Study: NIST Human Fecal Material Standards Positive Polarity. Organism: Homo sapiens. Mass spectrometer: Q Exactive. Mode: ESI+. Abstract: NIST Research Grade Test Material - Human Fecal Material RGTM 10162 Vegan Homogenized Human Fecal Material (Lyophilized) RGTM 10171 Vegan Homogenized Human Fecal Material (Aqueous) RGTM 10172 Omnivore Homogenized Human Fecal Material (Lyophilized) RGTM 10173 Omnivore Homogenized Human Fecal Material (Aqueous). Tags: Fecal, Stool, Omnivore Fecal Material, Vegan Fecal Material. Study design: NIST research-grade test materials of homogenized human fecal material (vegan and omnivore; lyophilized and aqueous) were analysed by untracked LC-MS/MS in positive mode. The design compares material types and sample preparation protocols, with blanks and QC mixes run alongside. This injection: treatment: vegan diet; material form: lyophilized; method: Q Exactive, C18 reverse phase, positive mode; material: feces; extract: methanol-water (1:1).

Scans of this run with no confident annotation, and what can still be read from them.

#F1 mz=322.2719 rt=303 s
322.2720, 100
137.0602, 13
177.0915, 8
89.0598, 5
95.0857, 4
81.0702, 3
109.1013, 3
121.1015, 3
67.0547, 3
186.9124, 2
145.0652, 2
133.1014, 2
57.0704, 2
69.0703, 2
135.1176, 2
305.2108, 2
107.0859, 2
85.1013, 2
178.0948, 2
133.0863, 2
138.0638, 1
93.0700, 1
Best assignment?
The ion is C18H37NNaO2+. This ion alone may not settle the call.

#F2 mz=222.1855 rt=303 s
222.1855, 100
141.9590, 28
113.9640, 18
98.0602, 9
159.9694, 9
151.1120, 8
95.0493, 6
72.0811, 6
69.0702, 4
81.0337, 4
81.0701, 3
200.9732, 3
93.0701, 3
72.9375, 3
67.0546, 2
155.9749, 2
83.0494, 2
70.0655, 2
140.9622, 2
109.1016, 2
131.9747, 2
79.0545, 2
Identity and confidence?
Fragments: 151.1120 C10H15O+, 98.0602 C5H8NO+, 95.0493 C6H7O+. Ion formula probably C14H24NO+.

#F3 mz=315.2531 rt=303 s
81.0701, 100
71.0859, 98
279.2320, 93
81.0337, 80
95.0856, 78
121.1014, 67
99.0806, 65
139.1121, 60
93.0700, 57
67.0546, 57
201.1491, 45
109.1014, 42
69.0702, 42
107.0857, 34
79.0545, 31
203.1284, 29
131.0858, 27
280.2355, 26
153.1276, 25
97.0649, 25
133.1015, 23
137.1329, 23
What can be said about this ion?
Precursor loses 2 H2O to 279.2320. Fragments with one fitting formula: 81.0701 C6H9+, 81.0337 C5H5O+, 71.0859 C5H11+.

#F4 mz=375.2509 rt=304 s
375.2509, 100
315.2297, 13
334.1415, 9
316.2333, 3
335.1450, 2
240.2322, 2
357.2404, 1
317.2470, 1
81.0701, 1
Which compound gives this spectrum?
Precursor loses C2H4O2 to 315.2297. Main product ions: 357.2404 C21H34NaO3+, 315.2297 C19H32NaO2+, 81.0701 C6H9+. Likely formula C21H36O4 ([M+Na]+, ion C21H36NaO4+).

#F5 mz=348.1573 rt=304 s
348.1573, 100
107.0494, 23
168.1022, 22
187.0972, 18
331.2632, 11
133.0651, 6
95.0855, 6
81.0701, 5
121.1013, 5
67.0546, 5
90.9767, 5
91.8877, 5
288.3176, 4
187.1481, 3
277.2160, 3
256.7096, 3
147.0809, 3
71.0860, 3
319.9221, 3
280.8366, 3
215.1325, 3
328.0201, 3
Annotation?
Tentatively O=C(C=CC=CCCC=Cc1ccc2c(c1)OCO2)N1CCCC1 (C20H23NO3, [M+Na]+). This ion alone may not settle the call.

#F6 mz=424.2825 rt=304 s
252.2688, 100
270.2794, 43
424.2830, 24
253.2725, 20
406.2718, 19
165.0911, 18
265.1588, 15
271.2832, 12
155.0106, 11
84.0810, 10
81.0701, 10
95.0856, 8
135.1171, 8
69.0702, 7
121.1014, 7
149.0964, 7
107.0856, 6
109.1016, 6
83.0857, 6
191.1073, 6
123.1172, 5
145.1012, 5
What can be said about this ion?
Precursor loses H2O to 406.2718. Main product ions: 406.2718 C20H41NO5P+, 270.2794 C17H36NO+, 252.2688 C17H34N+, 165.0911 C10H13O2+. Likely formula C20H42NO6P ([M+H]+, ion C20H43NO6P+).

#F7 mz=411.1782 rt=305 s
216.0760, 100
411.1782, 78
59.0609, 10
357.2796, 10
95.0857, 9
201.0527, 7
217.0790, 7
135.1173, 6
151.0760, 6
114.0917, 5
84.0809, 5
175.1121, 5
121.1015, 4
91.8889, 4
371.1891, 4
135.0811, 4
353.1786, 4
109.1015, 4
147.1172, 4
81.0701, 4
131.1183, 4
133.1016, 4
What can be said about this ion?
[M+Na]+ of C22H28O6; a weak lead is C=CCc1cc(OC)c(OC(C)C(O)c2ccc(OC)c(OC)c2)c(OC)c1 or something close to it.
Chance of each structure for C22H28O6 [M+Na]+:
C=CCc1cc(OC)c(OC(C)C(O)c2ccc(OC)c(OC)c2)c(OC)c1 0.33
C=CCc1cc(OC)c(OC(C)C(OC)c2ccc(O)c(OC)c2)c(OC)c1 0.10
none of these 0.57

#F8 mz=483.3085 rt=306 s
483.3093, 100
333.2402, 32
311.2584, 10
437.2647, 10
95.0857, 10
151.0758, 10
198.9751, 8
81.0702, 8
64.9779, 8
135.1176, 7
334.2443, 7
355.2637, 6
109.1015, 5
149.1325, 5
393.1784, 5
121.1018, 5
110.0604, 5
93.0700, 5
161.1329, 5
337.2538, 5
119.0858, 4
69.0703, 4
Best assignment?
Ion formula probably C28H44NaO5+. This ion alone may not settle the call.
